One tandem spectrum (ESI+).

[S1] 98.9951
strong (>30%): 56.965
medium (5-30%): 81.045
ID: Reads as inorganic or metal-containing ion. This scan alone may not settle the call. (p = 0.78). RT 369 s.

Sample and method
Instrument: Q Exactive Plus
Sample: state: FL; setting: city: Saint Petersburg; material: backyard soil; extract: methanol/dichloromethane/ethyl acetate/acetonitrile 1:1:1:1; method: C18 reverse phase, positive mode, Q Exactive Plus
Study: Universtiy of Oklahoma USA soils 2019
